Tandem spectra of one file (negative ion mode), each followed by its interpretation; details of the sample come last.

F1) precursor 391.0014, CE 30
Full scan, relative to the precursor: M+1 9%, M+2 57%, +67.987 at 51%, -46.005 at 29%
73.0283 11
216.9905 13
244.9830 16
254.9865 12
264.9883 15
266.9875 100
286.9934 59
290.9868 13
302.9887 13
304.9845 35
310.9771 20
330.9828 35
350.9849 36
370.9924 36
Neutral losses: HF to 370.9924. No confident formula. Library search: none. RT = 827 s

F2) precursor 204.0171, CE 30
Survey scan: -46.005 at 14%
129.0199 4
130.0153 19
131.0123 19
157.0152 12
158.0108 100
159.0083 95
Neutral losses: CH2O2 to 158.0108, C2H2O3 to 130.0153. Ranked ion formulas (unconfirmed): C6H7ClN3O3- (61% of fragment height). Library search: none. RT = 827 s

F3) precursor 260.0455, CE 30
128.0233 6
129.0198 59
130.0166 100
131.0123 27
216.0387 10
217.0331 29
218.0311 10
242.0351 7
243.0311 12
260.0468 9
No confident formula. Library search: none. RT = 829 s

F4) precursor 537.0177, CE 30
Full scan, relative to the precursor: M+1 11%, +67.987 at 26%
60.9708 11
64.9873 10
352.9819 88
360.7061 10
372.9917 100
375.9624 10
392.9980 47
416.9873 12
Ranked ion formulas (unconfirmed): C13H19N2O17P2- (85% of fragment height). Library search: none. RT = 831 s

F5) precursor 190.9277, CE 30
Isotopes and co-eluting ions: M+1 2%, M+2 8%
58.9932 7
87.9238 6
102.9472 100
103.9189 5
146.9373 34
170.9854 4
Likely inorganic or metal-containing ion. (p = 0.80). RT = 831 s

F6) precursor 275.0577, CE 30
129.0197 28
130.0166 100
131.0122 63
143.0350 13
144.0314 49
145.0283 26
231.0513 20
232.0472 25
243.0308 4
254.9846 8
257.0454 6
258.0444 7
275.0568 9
Probably not a sample metabolite as such: nickel adduct ion, NiC12H15N3O-. (p = 0.51). RT = 831 s

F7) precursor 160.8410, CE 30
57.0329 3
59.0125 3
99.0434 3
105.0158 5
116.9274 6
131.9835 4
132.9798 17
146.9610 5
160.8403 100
Likely inorganic or metal-containing ion. This scan alone may not settle the call. (p = 0.78). RT = 832 s

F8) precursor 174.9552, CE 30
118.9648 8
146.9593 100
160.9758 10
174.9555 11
Probably not a sample metabolite as such: calcium adduct ion, CaC3H3O6-. This scan alone may not settle the call. (p = 0.85). RT = 832 s

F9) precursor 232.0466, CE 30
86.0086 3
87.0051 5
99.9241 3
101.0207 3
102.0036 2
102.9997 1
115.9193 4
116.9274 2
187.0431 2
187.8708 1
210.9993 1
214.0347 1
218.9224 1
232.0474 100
Neutral losses: H2O to 214.0347. No confident formula. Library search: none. RT = 834 s

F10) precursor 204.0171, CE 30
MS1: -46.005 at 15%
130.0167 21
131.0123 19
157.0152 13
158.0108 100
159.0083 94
Neutral losses: CH2O2 to 158.0108, C2H2O3 to 130.0167. Ranked ion formulas (unconfirmed): C6H7ClN3O3- (75% of fragment height); C5H7N3O4P- (84% of fragment height). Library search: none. RT = 838 s

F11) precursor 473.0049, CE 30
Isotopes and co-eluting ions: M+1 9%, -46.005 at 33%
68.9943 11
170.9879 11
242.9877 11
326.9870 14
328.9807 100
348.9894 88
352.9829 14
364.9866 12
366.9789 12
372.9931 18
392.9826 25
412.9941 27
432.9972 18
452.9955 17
Likely metal adduct ion. (p = 0.57). RT = 838 s

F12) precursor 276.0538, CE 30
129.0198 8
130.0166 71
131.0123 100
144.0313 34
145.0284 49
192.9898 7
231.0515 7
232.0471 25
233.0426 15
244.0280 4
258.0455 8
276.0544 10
Ranked ion formulas (unconfirmed): C13H11ClN3O2- (56% of fragment height). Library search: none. RT = 839 s

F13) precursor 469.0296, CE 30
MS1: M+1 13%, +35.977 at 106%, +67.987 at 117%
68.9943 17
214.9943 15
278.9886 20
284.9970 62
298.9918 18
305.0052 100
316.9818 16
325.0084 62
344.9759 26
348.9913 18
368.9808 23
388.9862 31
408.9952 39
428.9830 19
Ranked ion formulas (unconfirmed): C17H14N2O12P- (84% of fragment height). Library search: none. RT = 839 s

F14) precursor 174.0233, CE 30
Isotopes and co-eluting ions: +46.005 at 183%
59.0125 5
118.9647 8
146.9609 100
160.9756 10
Likely inorganic or metal-containing ion. (p = 0.80). RT = 840 s

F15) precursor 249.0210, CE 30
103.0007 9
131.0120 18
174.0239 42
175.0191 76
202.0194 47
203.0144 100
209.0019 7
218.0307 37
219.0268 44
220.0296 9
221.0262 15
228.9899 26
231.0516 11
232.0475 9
Neutral losses: CH2O2 to 203.0144, C2H2O3 to 175.0191. No confident formula. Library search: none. RT = 841 s

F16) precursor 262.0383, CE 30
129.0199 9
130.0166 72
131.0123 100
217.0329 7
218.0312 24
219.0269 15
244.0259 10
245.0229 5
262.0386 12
Likely metal adduct ion. (p = 0.60). RT = 841 s

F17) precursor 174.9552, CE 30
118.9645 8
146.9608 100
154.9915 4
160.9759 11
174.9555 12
Probably not a sample metabolite as such: calcium adduct ion, CaC3H3O6-. This scan alone may not settle the call. (p = 0.87). RT = 842 s

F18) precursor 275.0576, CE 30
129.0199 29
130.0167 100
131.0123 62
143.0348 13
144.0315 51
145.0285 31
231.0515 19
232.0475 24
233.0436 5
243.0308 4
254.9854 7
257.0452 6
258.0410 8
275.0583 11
Probably not a sample metabolite as such: nickel adduct ion, NiC12H15N3O-. (p = 0.51). RT = 842 s

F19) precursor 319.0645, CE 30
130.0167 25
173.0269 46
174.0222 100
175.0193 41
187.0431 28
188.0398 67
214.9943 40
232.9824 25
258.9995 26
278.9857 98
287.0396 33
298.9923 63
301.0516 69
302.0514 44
Neutral losses: H2O to 301.0516. No confident formula. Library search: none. RT = 843 s

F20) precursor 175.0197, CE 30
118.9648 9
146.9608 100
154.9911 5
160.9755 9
Likely inorganic or metal-containing ion. (p = 0.80). RT = 844 s

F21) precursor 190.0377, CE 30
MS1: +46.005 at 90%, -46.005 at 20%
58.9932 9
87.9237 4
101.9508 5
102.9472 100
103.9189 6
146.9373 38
Likely inorganic or metal-containing ion. (p = 0.80). RT = 845 s

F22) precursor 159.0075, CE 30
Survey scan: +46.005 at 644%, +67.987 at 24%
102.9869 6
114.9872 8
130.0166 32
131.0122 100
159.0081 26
Ion C9H3O3-, likely [M-H]- of C9H4O3; structure open. (p = 0.84). RT = 845 s

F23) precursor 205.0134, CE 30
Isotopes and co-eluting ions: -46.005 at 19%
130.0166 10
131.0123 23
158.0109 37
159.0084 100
Ion formula probably C10H5O5-. This ion alone may not settle the call. (p = 0.77). RT = 846 s

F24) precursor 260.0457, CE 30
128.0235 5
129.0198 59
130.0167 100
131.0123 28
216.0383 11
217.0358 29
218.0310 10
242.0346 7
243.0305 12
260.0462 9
No confident formula. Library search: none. RT = 850 s

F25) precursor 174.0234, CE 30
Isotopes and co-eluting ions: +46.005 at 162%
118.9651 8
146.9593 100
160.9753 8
Likely inorganic or metal-containing ion. (p = 0.80). RT = 850 s

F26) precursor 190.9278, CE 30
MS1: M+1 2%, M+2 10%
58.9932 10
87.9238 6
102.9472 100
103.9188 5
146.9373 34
Likely inorganic or metal-containing ion. (p = 0.80). RT = 853 s

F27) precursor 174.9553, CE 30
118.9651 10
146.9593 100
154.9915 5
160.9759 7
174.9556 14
Probably not a sample metabolite as such: calcium adduct ion, CaC3H3O6-. This scan alone may not settle the call. (p = 0.86). RT = 853 s

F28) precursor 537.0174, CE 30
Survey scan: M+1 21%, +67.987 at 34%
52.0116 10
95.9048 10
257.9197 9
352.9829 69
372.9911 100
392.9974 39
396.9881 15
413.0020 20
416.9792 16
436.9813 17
Ranked ion formulas (unconfirmed): C13H19N2O17P2- (88% of fragment height). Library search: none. RT = 854 s

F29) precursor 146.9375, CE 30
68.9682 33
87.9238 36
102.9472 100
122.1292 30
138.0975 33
Likely inorganic or metal-containing ion. (p = 0.65). RT = 854 s

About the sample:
Species: Homo sapiens
Acquired on: Agilent 6545 QTOF
Strain: MDA-MB-231
Material: breast cancer cells
Extract: 80% methanol
Genotype: KDM2B knockdown (shKDM2B)
Sample: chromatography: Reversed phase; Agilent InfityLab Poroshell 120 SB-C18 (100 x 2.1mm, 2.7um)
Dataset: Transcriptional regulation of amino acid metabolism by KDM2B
